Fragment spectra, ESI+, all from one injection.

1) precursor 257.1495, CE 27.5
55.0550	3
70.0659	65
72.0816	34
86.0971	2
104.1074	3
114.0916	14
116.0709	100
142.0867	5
[M+H]+ of C12H20N2O4; a weak lead is CC(=O)NC(C(=O)N1CCCC1C(=O)O)C(C)C or something close to it. Class: Carboxylic acids and derivatives. Confidence 0.52.
Peaks: 70.0659 C4H8N+; 72.0816 C4H10N+; 114.0916 C6H12NO+; 116.0709 C5H10NO2+; 142.0867 C7H12NO2+
Ranked candidates for C12H20N2O4 [M+H]+: CC(=O)NC(C(=O)N1CCCC1C(=O)O)C(C)C, p=52%; none of these, p=48%

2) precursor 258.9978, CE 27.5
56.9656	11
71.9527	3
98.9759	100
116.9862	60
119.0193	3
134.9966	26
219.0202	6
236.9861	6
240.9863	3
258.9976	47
Likely inorganic or metal-containing ion. Confidence 0.80.

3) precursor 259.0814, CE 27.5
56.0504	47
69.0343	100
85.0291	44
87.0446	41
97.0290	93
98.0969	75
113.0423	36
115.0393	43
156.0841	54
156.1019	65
The ion is C11H15O7+.

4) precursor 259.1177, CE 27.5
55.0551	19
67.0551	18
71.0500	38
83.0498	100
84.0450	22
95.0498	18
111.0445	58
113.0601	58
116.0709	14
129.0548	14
Ion C12H19O6+, likely [M+H]+ of C12H18O6; structure open. Confidence 0.71.
Peaks: 55.0551 C4H7+; 67.0551 C5H7+; 71.0500 C4H7O+; 83.0498 C5H7O+; 95.0498 C6H7O+; 111.0445 C6H7O2+; 113.0601 C6H9O2+; 129.0548 C6H9O3+
Ranked candidates: C1OC1COC1COC2C(OCC3CO3)COC12 as [M+H]+, p=10%; CCC(=O)OC1COC2C(OC(=O)CC)COC12 as [M+H]+, p=5%; bkas#12, CC(CC(=O)CC(=O)O)OC1OC(C)C(O)CC1O as [M+H-H2O]+, p=5%; none of these, p=80%

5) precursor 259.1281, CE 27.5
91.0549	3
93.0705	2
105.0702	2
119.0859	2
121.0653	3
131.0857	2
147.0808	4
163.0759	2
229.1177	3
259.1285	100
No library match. No formula scored well. Neutral losses: CH2O to 229.1177. Small ions: 131.0857 C10H11+, 121.0653 C8H9O+, 119.0859 C9H11+, 105.0702 C8H9+, 93.0705 C7H9+, 91.0549 C7H7+.

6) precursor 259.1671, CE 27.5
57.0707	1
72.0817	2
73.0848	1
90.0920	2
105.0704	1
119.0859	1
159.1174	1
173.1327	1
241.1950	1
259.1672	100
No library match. No formula scored well. Small ions: 119.0859 C9H11+, 105.0704 C8H9+, 90.0920 C4H12NO+.

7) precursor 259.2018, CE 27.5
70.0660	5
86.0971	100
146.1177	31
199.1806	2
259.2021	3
[M+H]+ of C13H26N2O3; a weak lead is Leu-leu-ome, COC(=O)C(CC(C)C)NC(=O)C(N)CC(C)C or something close to it. Class: Carboxylic acids and derivatives. Confidence 0.52.
Peaks: 70.0660 C4H8N+; 86.0971 C5H12N+; 146.1177 C7H16NO2+; 259.2021 precursor
Ranked candidates for C13H26N2O3 [M+H]+: Leu-leu-ome, COC(=O)C(CC(C)C)NC(=O)C(N)CC(C)C, p=52%; none of these, p=48%

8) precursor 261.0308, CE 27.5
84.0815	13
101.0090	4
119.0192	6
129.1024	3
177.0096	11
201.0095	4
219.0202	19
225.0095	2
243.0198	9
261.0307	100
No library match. No formula scored well. Neutral losses: H2O to 243.0198, 2 H2O to 225.0095, C2H2O to 219.0202, C2H4O2 to 201.0095.

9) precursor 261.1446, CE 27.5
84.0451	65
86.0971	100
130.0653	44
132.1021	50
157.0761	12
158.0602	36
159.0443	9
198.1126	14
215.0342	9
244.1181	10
[M+H]+ of C11H20N2O5; a weak lead is gamma-Glutamylleucine, CC(C)CC(NC(=O)CCC(N)C(=O)O)C(=O)O or something close to it. Class: Carboxylic acids and derivatives. Confidence 0.53.
Peaks: 84.0451 C4H6NO+; 86.0971 C5H12N+; 130.0653 C9H8N+; 132.1021 C6H14NO2+; 157.0761 C10H9N2+; 158.0602 C10H8NO+; 198.1126 C10H16NO3+ loss of CH5NO2; 244.1181 C11H18NO5+ loss of NH3
Ranked candidates for C11H20N2O5 [M+H]+: gamma-Glutamylleucine, CC(C)CC(NC(=O)CCC(N)C(=O)O)C(=O)O, p=53%; gamma-Glu-Ile, CCC(C)C(NC(=O)CCC(N)C(=O)O)C(=O)O, p=15%; 2-[[(4S)-4-amino-4-carboxybutanoyl]amino]hexanoic acid, CCCCC(NC(=O)CCC(N)C(=O)O)C(=O)O, p=8%; none of these, p=24%

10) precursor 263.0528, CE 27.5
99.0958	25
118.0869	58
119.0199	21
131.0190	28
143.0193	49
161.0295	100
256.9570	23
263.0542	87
Best ion formula, uncertain: C6H16O9P+.

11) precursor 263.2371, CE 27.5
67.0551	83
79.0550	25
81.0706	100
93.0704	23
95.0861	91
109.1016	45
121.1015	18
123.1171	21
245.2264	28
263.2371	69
The ion is C18H31O+. Class: Fatty Acyls. Confidence 1.00.
Peaks: 67.0551 C5H7+; 79.0550 C6H7+; 81.0706 C6H9+; 93.0704 C7H9+; 95.0861 C7H11+; 109.1016 C8H13+; 121.1015 C9H13+; 123.1171 C9H15+; 245.2264 C18H29+ loss of H2O; 263.2371 precursor

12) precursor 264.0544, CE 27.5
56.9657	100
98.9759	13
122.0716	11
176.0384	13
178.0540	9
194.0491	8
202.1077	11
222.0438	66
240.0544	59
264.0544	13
Reads as calcium adduct ion (CaC11H14NO4+). Confidence 0.88.

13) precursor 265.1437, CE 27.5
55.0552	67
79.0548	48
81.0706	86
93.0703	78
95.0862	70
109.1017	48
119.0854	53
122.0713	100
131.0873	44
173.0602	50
The ion is C15H21O4+. Confidence 0.96.
Peaks: 55.0552 C4H7+; 79.0548 C6H7+; 81.0706 C6H9+; 93.0703 C7H9+; 95.0862 C7H11+; 109.1017 C8H13+; 119.0854 C9H11+

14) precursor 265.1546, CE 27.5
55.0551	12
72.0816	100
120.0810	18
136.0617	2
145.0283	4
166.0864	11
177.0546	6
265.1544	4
[M+H]+ of C14H20N2O3; probably Valylphenylalanine, CC(C)C(N)C(=O)NC(Cc1ccccc1)C(=O)O or a near isomer. Class: Carboxylic acids and derivatives. Confidence 0.77.
Peaks: 55.0551 C4H7+; 72.0816 C4H10N+; 120.0810 C8H10N+; 145.0283 C9H5O2+; 166.0864 C9H12NO2+ loss of C5H9NO; 177.0546 C10H9O3+ loss of C4H12N2; 265.1544 precursor
Ranked candidates for C14H20N2O3 [M+H]+: Valylphenylalanine, CC(C)C(N)C(=O)NC(Cc1ccccc1)C(=O)O, p=77%; none of these, p=23%

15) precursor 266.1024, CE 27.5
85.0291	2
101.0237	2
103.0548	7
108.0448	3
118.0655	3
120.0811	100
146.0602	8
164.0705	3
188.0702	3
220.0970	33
[M+H]+ of C13H15NO5; best candidate, uncertain: N-succinyl-phenylalanine, O=C(O)CCC(=O)NC(Cc1ccccc1)C(=O)O. Class: Carboxylic acids and derivatives. Confidence 0.60.
Peaks: 103.0548 C8H7+; 120.0811 C8H10N+; 146.0602 C9H8NO+; 220.0970 C12H14NO3+ loss of CH2O2
Ranked candidates for C13H15NO5 [M+H]+: N-succinyl-phenylalanine, O=C(O)CCC(=O)NC(Cc1ccccc1)C(=O)O, p=60%; none of these, p=40%

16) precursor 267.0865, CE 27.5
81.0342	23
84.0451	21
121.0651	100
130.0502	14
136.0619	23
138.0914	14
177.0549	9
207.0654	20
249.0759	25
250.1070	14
Ion C13H15O6+, likely [M+H]+ of C13H14O6; structure open. Confidence 0.84.
Peaks: 81.0342 C5H5O+; 121.0651 C8H9O+; 177.0549 C10H9O3+ loss of C3H6O3; 207.0654 C11H11O4+ loss of C2H4O2; 249.0759 C13H13O5+ loss of H2O

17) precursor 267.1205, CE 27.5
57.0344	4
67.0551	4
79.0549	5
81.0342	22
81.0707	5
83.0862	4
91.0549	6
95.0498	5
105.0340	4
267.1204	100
Best ion formula, uncertain: C12H20NaO5+. This spectrum alone may not be enough to confirm it. Confidence 0.58.
Peaks: 57.0344 C3H5O+; 67.0551 C5H7+; 79.0549 C6H7+; 81.0342 C5H5O+; 81.0707 C6H9+; 83.0862 C6H11+; 91.0549 C7H7+; 95.0498 C6H7O+; 105.0340 C7H5O+; 267.1204 precursor

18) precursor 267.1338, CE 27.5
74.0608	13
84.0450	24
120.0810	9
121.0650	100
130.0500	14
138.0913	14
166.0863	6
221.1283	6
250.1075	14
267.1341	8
Likely gamma-glutamyltyramine, NC(CCC(=O)NCCc1ccc(O)cc1)C(=O)O (C13H18N2O4, [M+H]+). Class: Carboxylic acids and derivatives. Confidence 0.70.
Peaks: 74.0608 C3H8NO+; 84.0450 C4H6NO+; 120.0810 C8H10N+; 121.0650 C8H9O+ (piece *CCc1ccc(O)cc1); 130.0500 C5H8NO3+ (piece *C(=O)CCC(N)C(=O)O); 138.0913 C8H12NO+ (piece *NCCc1ccc(O)cc1); 166.0863 C9H12NO2+ (piece *C(=O)NCCc1ccc(O)cc1); 221.1283 C12H17N2O2+ loss of CH2O2; 250.1075 C13H16NO4+ loss of NH3; 267.1341 precursor
Ranked candidates for C13H18N2O4 [M+H]+: gamma-glutamyltyramine, NC(CCC(=O)NCCc1ccc(O)cc1)C(=O)O, p=70%; NC(=O)CCC(NCCc1ccc(O)cc1)C(=O)O, p=3%; none of these, p=27%

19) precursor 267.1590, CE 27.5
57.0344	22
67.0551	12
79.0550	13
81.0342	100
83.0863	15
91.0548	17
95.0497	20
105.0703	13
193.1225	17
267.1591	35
Ion C15H23O4+, likely [M+H]+ of C15H22O4; structure open. Confidence 0.75.
Peaks: 57.0344 C3H5O+; 67.0551 C5H7+; 79.0550 C6H7+; 81.0342 C5H5O+; 83.0863 C6H11+; 91.0548 C7H7+; 95.0497 C6H7O+; 105.0703 C8H9+; 193.1225 C12H17O2+ loss of C3H6O2; 267.1591 precursor
Ranked candidates for C15H22O4 [M+H]+: O=C(CCCCCCCc1ccco1)OCC1CO1 (in silico), p=14%; none of these, p=86%

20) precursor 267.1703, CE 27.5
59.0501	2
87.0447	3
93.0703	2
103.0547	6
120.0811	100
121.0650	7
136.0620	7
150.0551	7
Ion C14H23N2O3+, likely [M+H]+ of C14H22N2O3; structure open. Confidence 0.88.
Peaks: 103.0547 C8H7+; 120.0811 C8H10N+; 121.0650 C8H9O+; 150.0551 C8H8NO2+

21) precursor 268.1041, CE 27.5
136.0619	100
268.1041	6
Likely Adenosine, Nc1ncnc2c1ncn2C1OC(CO)C(O)C1O (C10H13N5O4, [M+H]+). Confidence 0.75.
Peaks: 136.0619 C5H6N5+ protonated adenine; 268.1041 precursor
Ranked candidates for C10H13N5O4 [M+H]+: Adenosine, Nc1ncnc2c1ncn2C1OC(CO)C(O)C1O, p=75%; none of these, p=25%

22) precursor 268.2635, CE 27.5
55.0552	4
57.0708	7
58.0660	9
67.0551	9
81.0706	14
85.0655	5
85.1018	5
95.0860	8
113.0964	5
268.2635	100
Ion C17H34NO+, likely [M+H]+ of C17H33NO; structure open. Confidence 0.81.
Peaks: 55.0552 C4H7+; 57.0708 C4H9+; 58.0660 C3H8N+; 67.0551 C5H7+; 81.0706 C6H9+; 85.0655 C5H9O+; 85.1018 C6H13+; 95.0860 C7H11+; 113.0964 C7H13O+; 268.2635 precursor

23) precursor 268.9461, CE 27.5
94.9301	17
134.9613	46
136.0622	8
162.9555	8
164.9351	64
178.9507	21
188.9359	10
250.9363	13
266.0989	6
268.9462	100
Likely inorganic or metal-containing ion. Confidence 0.80.

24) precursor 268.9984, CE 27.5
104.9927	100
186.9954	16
Reads as salt cluster ion (C6H9O6Na4+). Confidence 0.97.

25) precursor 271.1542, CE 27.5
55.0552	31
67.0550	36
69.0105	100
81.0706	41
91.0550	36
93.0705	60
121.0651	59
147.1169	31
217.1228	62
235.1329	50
Best ion formula, uncertain: C14H23O5+. Confidence 0.89.
Peaks: 55.0552 C4H7+; 67.0550 C5H7+; 81.0706 C6H9+; 91.0550 C7H7+; 93.0705 C7H9+; 121.0651 C8H9O+; 147.1169 C11H15+; 217.1228 C14H17O2+ loss of 3 H2O; 235.1329 C14H19O3+ loss of 2 H2O

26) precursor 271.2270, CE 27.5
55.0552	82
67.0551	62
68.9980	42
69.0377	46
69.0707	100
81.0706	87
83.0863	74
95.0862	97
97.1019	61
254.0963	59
The ion is C16H31O3+. Class: Fatty Acyls. Confidence 1.00.
Peaks: 55.0552 C4H7+; 67.0551 C5H7+; 68.9980 C3HO2+; 69.0707 C5H9+; 81.0706 C6H9+; 83.0863 C6H11+; 95.0862 C7H11+; 97.1019 C7H13+

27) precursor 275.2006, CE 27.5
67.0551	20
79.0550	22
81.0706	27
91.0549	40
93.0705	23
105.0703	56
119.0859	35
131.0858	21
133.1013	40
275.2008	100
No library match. No formula scored well. Small ions: 133.1013 C10H13+, 131.0858 C10H11+, 119.0859 C9H11+, 105.0703 C8H9+, 91.0549 C7H7+.

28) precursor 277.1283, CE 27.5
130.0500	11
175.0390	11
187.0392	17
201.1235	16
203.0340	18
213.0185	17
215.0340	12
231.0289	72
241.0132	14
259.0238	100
Best ion formula, uncertain: C12H21O7+.

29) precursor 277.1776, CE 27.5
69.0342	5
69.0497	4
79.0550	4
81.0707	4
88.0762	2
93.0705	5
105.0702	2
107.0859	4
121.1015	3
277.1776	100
Best ion formula, uncertain: C15H26NaO3+. Confidence 0.57.
Peaks: 69.0342 C4H5O+; 79.0550 C6H7+; 81.0707 C6H9+; 93.0705 C7H9+; 105.0702 C8H9+; 107.0859 C8H11+; 121.1015 C9H13+; 277.1776 precursor

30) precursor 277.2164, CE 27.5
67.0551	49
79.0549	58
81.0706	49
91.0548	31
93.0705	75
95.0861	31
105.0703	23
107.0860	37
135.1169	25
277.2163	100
Tentatively the lipid FA 18:3;O (C18H30O3, [M+H-H2O]+). Confidence 0.51.
Peaks: 67.0551 C5H7+; 79.0549 C6H7+; 81.0706 C6H9+; 91.0548 C7H7+; 93.0705 C7H9+; 95.0861 C7H11+; 105.0703 C8H9+; 107.0860 C8H11+; 135.1169 C10H15+; 277.2163 precursor

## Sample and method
Source given for the study: Persicaria chinensis
Instrument: Q Exactive
Data set: Reference metabolome of Persicaria chinensis, several tissues, redundant spectra removed
